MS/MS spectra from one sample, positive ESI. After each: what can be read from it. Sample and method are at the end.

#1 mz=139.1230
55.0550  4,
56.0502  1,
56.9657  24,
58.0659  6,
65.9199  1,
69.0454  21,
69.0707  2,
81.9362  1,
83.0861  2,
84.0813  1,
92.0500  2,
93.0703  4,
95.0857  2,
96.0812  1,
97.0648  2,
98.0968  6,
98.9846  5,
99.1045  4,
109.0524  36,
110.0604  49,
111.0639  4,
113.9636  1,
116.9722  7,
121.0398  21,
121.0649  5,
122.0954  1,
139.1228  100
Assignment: Ion formula probably C8H15N2+. The call may need more than this one scan. Retention 593 s.

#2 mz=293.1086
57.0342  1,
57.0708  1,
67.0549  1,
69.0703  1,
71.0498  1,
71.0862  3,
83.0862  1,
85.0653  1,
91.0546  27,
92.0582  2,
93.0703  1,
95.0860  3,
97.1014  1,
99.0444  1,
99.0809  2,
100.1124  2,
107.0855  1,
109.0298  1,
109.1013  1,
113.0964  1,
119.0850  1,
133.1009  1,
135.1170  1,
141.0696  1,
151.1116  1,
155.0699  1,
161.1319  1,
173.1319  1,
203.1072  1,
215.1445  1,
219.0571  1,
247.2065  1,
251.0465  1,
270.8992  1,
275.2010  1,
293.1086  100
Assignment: Ion formula C19H18OP+; adduct and structure open. This scan alone may not settle the call. Retention 597 s.

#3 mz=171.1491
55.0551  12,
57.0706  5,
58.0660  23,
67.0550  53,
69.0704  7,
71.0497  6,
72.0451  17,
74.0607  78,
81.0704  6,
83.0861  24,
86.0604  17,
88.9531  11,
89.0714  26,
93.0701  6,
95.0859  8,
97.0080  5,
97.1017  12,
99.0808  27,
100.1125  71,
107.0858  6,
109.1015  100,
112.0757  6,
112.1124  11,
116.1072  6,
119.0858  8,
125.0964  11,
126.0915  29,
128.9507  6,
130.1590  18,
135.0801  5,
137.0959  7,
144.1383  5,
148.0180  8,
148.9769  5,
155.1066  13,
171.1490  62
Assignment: C9H19N2O+; most likely C9H18N2O as [M+H]+. No structure assigned. Estimated probability 0.85. Retention 600 s.
Fragment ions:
- m/z 55.0551 C4H7+ (loss of C5H12N2O)
- m/z 57.0706 C4H9+ (loss of C5H10N2O)
- m/z 58.0660 C3H8N+ (loss of C6H11NO)
- m/z 67.0550 C5H7+ (loss of C4H12N2O)
- m/z 69.0704 C5H9+ (loss of C4H10N2O)
- m/z 71.0497 C4H7O+ (loss of C5H12N2)
- m/z 72.0451 C3H6NO+ (loss of C6H13N)
- m/z 74.0607 C3H8NO+ (loss of C6H11N)
- m/z 81.0704 C6H9+ (loss of C3H10N2O)
- m/z 83.0861 C6H11+ (loss of C3H8N2O)
- m/z 86.0604 C4H8NO+ (loss of C5H11N)
- m/z 89.0714 C3H9N2O+ (loss of C6H10)
- m/z 93.0701 C7H9+ (loss of C2H10N2O)
- m/z 95.0859 C7H11+ (loss of C2H8N2O)
- m/z 97.1017 C7H13+ (loss of C2H6N2O)
- m/z 99.0808 C6H11O+ (loss of C3H8N2)
- m/z 100.1125 C6H14N+ (loss of C3H5NO)
- m/z 107.0858 C8H11+ (loss of CH8N2O)
- m/z 109.1015 C8H13+ (loss of CH6N2O)
- m/z 112.0757 C6H10NO+ (loss of C3H9N)
- m/z 112.1124 C7H14N+ (loss of C2H5NO)
- m/z 116.1072 C6H14NO+ (loss of C3H5N)
- m/z 125.0964 C8H13O+ (loss of CH6N2)
- m/z 126.0915 C7H12NO+ (loss of C2H7N)
- m/z 144.1383 C8H18NO+ (loss of HCN)
- m/z 171.1490 precursor

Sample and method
Source given for the study: Water
Material: river water passive sampler extract
Method: in-house method, reversed-phase LC-HRMS
